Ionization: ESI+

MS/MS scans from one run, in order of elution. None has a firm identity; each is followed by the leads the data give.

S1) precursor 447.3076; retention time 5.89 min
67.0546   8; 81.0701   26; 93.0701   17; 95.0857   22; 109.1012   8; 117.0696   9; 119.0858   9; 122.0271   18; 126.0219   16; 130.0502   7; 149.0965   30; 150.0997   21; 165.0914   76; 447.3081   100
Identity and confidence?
Fragments with one fitting formula: 149.0965 C10H13O+, 130.0502 C5H8NO3+, 119.0858 C9H11+, 117.0696 C9H9+, 109.1012 C8H13+, 95.0857 C7H11+, 93.0701 C7H9+, 81.0701 C6H9+, 67.0546 C5H7+. Candidate ion formulas, none certain: C22H43N2O7+ (score 0.14, explains 94%). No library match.

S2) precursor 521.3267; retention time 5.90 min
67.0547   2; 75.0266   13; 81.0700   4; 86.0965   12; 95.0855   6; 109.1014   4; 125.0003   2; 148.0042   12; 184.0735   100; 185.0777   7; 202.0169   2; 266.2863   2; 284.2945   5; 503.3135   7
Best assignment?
Fragments with one fitting formula: 95.0855 C7H11+, 86.0965 C5H12N+. No formula scored well. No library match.

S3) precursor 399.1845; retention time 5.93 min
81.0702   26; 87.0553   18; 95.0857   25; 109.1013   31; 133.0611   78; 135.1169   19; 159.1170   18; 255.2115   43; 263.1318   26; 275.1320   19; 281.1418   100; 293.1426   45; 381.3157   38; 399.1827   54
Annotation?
Fragments with one fitting formula: 159.1170 C12H15+, 135.1169 C10H15+, 109.1013 C8H13+, 95.0857 C7H11+, 87.0553 C3H7N2O+, 81.0702 C6H9+. No formula scored well. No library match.

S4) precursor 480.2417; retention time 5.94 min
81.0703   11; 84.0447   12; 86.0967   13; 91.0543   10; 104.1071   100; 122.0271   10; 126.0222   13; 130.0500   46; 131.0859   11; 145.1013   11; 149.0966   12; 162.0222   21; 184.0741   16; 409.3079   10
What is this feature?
Fragments with one fitting formula: 149.0966 C10H13O+, 145.1013 C11H13+, 131.0859 C10H11+, 130.0500 C5H8NO3+, 104.1071 C5H14NO+, 91.0543 C7H7+, 86.0967 C5H12N+, 84.0447 C4H6NO+, 81.0703 C6H9+. Commonly read as 104.1071 (choline), though other structures fit. Candidate ion formulas, none certain: C25H38NO6S+ (score 0.31, explains 92%). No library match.

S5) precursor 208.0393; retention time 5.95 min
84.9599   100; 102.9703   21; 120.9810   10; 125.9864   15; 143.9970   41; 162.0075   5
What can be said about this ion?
Likely calcium adduct ion: CaC7H10N3O2+.

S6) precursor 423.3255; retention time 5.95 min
81.0701   35 C6H9+; 95.0856   63 C7H11+; 107.0855   45 C8H11+; 109.1014   43 C8H13+; 119.0859   35 C9H11+; 121.1014   34 C9H13+; 133.1012   33 C10H13+; 145.1013   34 C11H13+; 147.1171   36 C11H15+; 149.0964   100 C10H13O+; 159.1168   36 C12H15+; 173.1320   27 C13H17+; 187.1485   40 C14H19+; 189.1272   50 C13H17O+
What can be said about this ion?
Ion formula probably C29H43O2+.

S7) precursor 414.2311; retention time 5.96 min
67.0546   11 C5H7+; 76.0218   18 C2H6NS+; 81.0701   17 C6H9+; 84.0445   23 C4H6NO+; 93.0700   8 C7H9+; 95.0857   13 C7H11+; 107.0858   8 C8H11+; 109.1013   10 C8H13+; 118.0322   25 C4H8NOS+; 121.1014   15 C9H13+; 130.0500   100 C5H8NO3+; 135.1168   9 C10H15+; 146.0272   18 C5H8NO2S+; 233.1901   8 C16H25O+
Identity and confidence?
Ion formula probably C21H36NO5S+. Likely class: Carboxylic acids and derivatives.

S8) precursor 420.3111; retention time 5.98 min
81.0702   17 C6H9+; 85.0286   100 C4H5O2+; 93.0699   16 C7H9+; 95.0856   18 C7H11+; 105.0701   11 C8H9+; 109.1015   12 C8H13+; 119.0856   12 C9H11+; 121.1016   10 C9H13+; 135.0805   12 C9H11O+; 149.0968   21 C10H13O+; 161.1327   10 C12H17+; 383.3305   11; 405.2165   22; 420.3109   62 precursor
What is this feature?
The ion is C25H42NO4+. Likely class: Fatty Acyls.

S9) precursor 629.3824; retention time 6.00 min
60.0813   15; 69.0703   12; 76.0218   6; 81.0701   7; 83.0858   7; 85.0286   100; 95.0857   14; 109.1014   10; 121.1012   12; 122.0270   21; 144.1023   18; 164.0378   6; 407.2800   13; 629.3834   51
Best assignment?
Fragments with one fitting formula: 144.1023 C7H14NO2+, 121.1012 C9H13+, 109.1014 C8H13+, 95.0857 C7H11+, 85.0286 C4H5O2+, 83.0858 C6H11+, 81.0701 C6H9+, 69.0703 C5H9+, 60.0813 C3H10N+. Commonly read as 85.0286 (the acylcarnitine marker), though other structures fit. No formula scored well. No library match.

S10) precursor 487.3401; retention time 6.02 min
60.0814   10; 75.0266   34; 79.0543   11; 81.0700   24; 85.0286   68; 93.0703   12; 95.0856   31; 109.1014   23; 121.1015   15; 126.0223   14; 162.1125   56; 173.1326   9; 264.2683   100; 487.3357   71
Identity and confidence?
Fragments with one fitting formula: 173.1326 C13H17+, 121.1015 C9H13+, 109.1014 C8H13+, 95.0856 C7H11+, 93.0703 C7H9+, 85.0286 C4H5O2+, 81.0700 C6H9+, 79.0543 C6H7+, 60.0814 C3H10N+. Commonly read as 85.0286 (the acylcarnitine marker), though other structures fit. No formula scored well. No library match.

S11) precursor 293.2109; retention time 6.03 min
57.0704   6 C4H9+; 67.0546   6 C5H7+; 81.0701   15 C6H9+; 93.0697   5 C7H9+; 95.0857   19 C7H11+; 108.0810   15; 109.1017   6 C8H13+; 119.0856   4 C9H11+; 137.0603   4 C8H9O2+; 150.0910   5; 151.1118   15 C10H15O+; 168.1023   53; 275.2027   5; 293.2102   100 precursor
Best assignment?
The ion is C18H29O3+.

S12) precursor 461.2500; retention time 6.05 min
75.0266   100 C3H7S+; 81.0699   18 C6H9+; 95.0856   14 C7H11+; 121.1012   14 C9H13+; 126.0219   15 C2H8NO3S+; 130.0500   31 C5H8NO3+; 149.0964   29 C10H13O+; 197.1356   21 C12H21S+; 199.1508   15 C12H23S+; 223.1518   13 C14H23S+; 250.2169   17 C16H28NO+; 298.2195   16 C17H32NOS+; 330.1925   15 C17H32NOS2+; 332.2073   16 C17H34NOS2+
What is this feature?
Ion formula probably C22H41N2O4S2+.

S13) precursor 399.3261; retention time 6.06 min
81.0702   29 C6H9+; 85.0286   68 C4H5O2+; 87.0554   29; 95.0858   36 C7H11+; 105.0700   18 C8H9+; 107.0857   21 C8H11+; 109.1014   20 C8H13+; 133.0609   100; 135.1170   20 C10H15+; 145.0607   28; 147.1172   19 C11H15+; 257.2275   19 C19H29+; 381.3145   23 C27H41O+ loss of H2O; 399.3266   71 precursor
Which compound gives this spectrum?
The ion is C27H43O2+. A better scan would help confirm this.

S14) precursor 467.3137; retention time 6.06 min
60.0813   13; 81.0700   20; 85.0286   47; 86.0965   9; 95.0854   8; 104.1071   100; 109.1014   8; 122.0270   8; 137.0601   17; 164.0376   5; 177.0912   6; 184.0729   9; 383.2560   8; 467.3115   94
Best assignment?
Ion formula probably C28H44NaO4+. Another ion of the same compound would help confirm this.

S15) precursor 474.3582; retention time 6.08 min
95.0855   40 C7H11+; 109.1011   35 C8H13+; 121.1010   32 C9H13+; 133.1014   34 C10H13+; 149.0964   100 C10H13O+; 175.1488   59 C13H19+; 177.1635   42 C13H21+; 187.1481   36 C14H19+; 189.1648   31 C14H21+; 191.1068   58 C12H15O2+; 193.1592   63 C13H21O+; 393.3160   30 C28H41O+ loss of CH7NO3; 411.3269   51 C28H43O2+ loss of CH5NO2; 457.3302   46 C29H45O4+ loss of NH3
Annotation?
The ion is C29H48NO4+. A better scan would help confirm this.

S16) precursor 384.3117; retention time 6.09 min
81.0700   19 C6H9+; 84.0809   59 C5H10N+; 85.0286   40 C4H5O2+; 95.0857   14 C7H11+; 99.0441   100 C5H7O2+; 109.1013   11 C8H13+; 120.0656   16 C4H10NO3+; 121.1011   11 C9H13+; 133.1013   10 C10H13+; 159.1167   12 C12H15+; 161.1328   10 C12H17+; 324.1623   12; 325.2376   13 C19H33O4+ loss of C3H9N; 384.3074   36 precursor
Best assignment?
Ion formula probably C22H42NO4+.

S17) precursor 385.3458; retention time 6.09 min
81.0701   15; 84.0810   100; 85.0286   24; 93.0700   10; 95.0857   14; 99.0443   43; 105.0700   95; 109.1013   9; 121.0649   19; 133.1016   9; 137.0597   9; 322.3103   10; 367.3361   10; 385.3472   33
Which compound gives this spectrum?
Mass differences fit H2O to 367.3361. Fragments with one fitting formula: 133.1016 C10H13+, 109.1013 C8H13+, 105.0700 C8H9+, 95.0857 C7H11+, 93.0700 C7H9+, 85.0286 C4H5O2+, 84.0810 C5H10N+, 81.0701 C6H9+. Commonly read as 84.0810 (lysine or pipecolate immonium), though other structures fit. No formula scored well. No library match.

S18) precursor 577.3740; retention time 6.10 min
69.0703   9 C5H9+; 85.0285   8 C4H5O2+; 95.0856   9 C7H11+; 97.0648   45 C6H9O+; 109.0649   35 C7H9O+; 141.0184   100 C6H5O4+; 159.0291   12 C6H7O5+; 203.1434   9 C14H19O+; 257.1901   25 C18H25O+; 271.2057   8 C19H27O+; 365.3207   10 C27H41+; 383.3312   79 C27H43O+; 384.3344   13; 401.3418   32 C27H45O2+
Best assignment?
C33H53O8+; most likely C33H52O8 as [M+H]+. No structure assigned. Likely class: Steroids and steroid derivatives.
Possible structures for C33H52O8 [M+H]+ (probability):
  0.05 CC(C)CCCC(C)C1C(OC2OC(C(=O)O)C(O)C(O)C2O)CC2C3CCC4=CC(=O)CCC4(C)C3CCC21C (in silico)
  0.03 CC(CCCC(C)C1CCC2C3CCC4=CC(=O)CCC4(C)C3CCC12C)COC1OC(C(=O)O)C(O)C(O)C1O (in silico)
  0.03 CC(C)CCC(OC1OC(C(=O)O)C(O)C(O)C1O)C(C)C1CCC2C3CCC4=CC(=O)CCC4(C)C3CCC12C (in silico)
  0.89 none of these

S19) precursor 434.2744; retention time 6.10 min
75.0266   56; 81.0703   16 C6H9+; 92.0530   21; 95.0857   20 C7H11+; 107.0856   12 C8H11+; 109.1011   23 C8H13+; 121.1012   16 C9H13+; 122.0270   12; 126.0222   7; 130.0497   15; 135.1171   12 C10H15+; 137.0599   100 C8H9O2+; 189.1650   13 C14H21+; 298.2198   47
What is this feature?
Ion formula probably C21H40NO8+. This spectrum alone may not be enough to confirm it.

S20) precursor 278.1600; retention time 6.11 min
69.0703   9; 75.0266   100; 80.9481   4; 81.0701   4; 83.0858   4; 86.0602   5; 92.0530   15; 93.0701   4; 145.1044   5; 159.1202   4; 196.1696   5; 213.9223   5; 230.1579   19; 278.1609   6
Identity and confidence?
Ion formula probably C12H24NO6+. This spectrum alone may not be enough to confirm it. Some main peaks are unassigned, so the spectrum may be mixed.

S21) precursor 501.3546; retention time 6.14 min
81.0702   2 C6H9+; 83.0614   1; 95.0857   2 C7H11+; 126.0218   5; 133.1008   1 C10H13+; 288.8881   1; 328.1483   2; 439.8971   1; 459.3427   3 C27H48NaO4+ loss of C2H2O; 460.3469   2; 483.3463   15 C29H48NaO4+ loss of H2O; 484.3447   2; 486.6588   2; 501.3559   100 precursor
What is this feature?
Ion formula probably C29H50NaO5+.
Possible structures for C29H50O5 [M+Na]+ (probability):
  0.11 CCC(C(C)C)C(O)C(O)C(C)C1CCC2C3CC(=O)C4(O)CC(O)CCC4(C)C3CCC12C
  0.05 CC(C)C(C)C1CC1C(C)C1CCC2C3CC(O)C4(O)CC(O)CCC4(C)C3(O)C(O)CC12C
  0.84 none of these

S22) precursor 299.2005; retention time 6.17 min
69.0702   42 C5H9+; 81.0701   52 C6H9+; 83.0859   24 C6H11+; 95.0856   56 C7H11+; 97.1013   25 C7H13+; 107.0856   25 C8H11+; 109.1012   33 C8H13+; 119.0855   28 C9H11+; 133.1016   25 C10H13+; 199.1487   28 C15H19+; 281.1900   21 C20H25O+ loss of H2O; 281.2247   27; 282.2791   100; 299.2006   82 precursor
What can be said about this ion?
The ion is C20H27O2+.
Possible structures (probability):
  0.27 hydroxyretinoate, CC(C=CC1=C(C)C(O)CCC1(C)C)=CC=CC(C)=CC(=O)O as [M+H-H2O]+
  0.16 CC(C=CC1=CCC2CC1C2(C)C)=CC=CC(C)=CC(=O)O as [M+H]+
  0.05 CC1=C(C=CC=CC=CC=CC=CC(=O)O)C(C)(C)CCC1 as [M+H]+
  0.04 18-hydroxyretinoate, CC(C=CC1=C(CO)CCCC1(C)C)=CC=CC(C)=CC(=O)O as [M+H-H2O]+
  0.04 CC(C=CC1=C(C)CC=CC1(C)C)=CC=CC(C)=CC(=O)O as [M+H]+
  0.44 none of these

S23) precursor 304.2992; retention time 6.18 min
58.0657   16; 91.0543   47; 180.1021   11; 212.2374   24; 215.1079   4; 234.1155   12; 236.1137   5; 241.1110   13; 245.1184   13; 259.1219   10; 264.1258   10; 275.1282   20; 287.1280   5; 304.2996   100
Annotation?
The ion is C21H38N+.

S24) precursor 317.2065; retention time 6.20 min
60.0449   12; 67.0546   5 C5H7+; 69.0702   2 C5H9+; 71.0859   2 C5H11+; 81.0701   6 C6H9+; 83.0857   2 C6H11+; 95.0856   6 C7H11+; 109.1013   5 C8H13+; 119.0857   2 C9H11+; 121.1014   2 C9H13+; 268.3003   2; 283.1539   2; 298.3093   10; 317.2066   100 precursor
What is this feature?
Ion formula probably C18H30NaO3+.

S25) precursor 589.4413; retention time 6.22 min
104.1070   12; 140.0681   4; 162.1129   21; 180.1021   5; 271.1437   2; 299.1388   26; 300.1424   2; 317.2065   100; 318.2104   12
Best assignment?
Fragments with one fitting formula: 104.1070 C5H14NO+. Candidate ion formulas, none certain: C31H61N2O8+ (score 0.36, explains 80%). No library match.

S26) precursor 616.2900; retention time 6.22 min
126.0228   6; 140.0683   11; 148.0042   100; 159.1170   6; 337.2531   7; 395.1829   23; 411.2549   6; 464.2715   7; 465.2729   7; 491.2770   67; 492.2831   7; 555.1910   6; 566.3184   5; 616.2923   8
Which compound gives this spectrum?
Fragments with one fitting formula: 159.1170 C12H15+. No formula scored well. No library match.

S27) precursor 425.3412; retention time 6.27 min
81.0702   14 C6H9+; 90.9768   15; 95.0856   15 C7H11+; 107.0856   14 C8H11+; 109.1015   18 C8H13+; 121.1011   21 C9H13+; 149.0964   100 C10H13O+; 149.1328   13 C11H17+; 150.0997   12; 151.0753   18 C9H11O2+; 159.1170   12 C12H15+; 165.0912   66 C10H13O2+; 189.1643   11 C14H21+; 425.3415   19 precursor
Identity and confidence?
C29H45O2+; most likely C29H44O2 as [M+H]+. No structure assigned. Likely class: Prenol lipids.
Possible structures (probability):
  0.50 alpha-Tocotrienol, CC(C)=CCCC(C)=CCCC(C)=CCCC1(C)CCc2c(C)c(O)c(C)c(C)c2O1 as [M+H]+
  0.07 C=C(CCC=C(C)CCC=C(C)CCC=C(C)C)CCc1c(C)c(O)c(C)c(C)c1O as [M+H]+
  0.05 CC(C)=CCCC(C)=CCCC(C)=CCCC(C)(O)CCc1c(C)c(O)c(C)c(C)c1O as [M+H-H2O]+
  0.04 C=CC(=C(C)CCC=C(C)CCCC(C)C)C1(C)CCc2c(C)c(O)c(C)c(C)c2O1 as [M+H]+
  0.04 CC(C)=CCCC(C)=CCCC(C)=CCCC(C)(O)CCc1c(C)c(C)c(O)c(O)c1C as [M+H-H2O]+
  0.30 none of these

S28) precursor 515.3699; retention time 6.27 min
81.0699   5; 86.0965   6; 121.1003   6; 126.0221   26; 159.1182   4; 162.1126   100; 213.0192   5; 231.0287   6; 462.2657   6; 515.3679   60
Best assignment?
Fragments with one fitting formula: 86.0965 C5H12N+, 81.0699 C6H9+. Candidate ion formulas, none certain: C27H51N2O7+ (score 0.28, explains 86%). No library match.

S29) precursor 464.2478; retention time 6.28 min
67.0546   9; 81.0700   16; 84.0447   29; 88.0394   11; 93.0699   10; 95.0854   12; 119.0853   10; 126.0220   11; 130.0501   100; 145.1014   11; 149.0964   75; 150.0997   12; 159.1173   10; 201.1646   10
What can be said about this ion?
Fragments with one fitting formula: 159.1173 C12H15+, 145.1014 C11H13+, 130.0501 C5H8NO3+, 119.0853 C9H11+, 95.0854 C7H11+, 93.0699 C7H9+, 88.0394 C3H6NO2+, 84.0447 C4H6NO+, 81.0700 C6H9+, 67.0546 C5H7+. Commonly read as 84.0447 (glutamate or glutamine fragment), though other structures fit. Candidate ion formulas, none certain: C25H38NO5S+ (score 0.18, explains 95%). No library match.
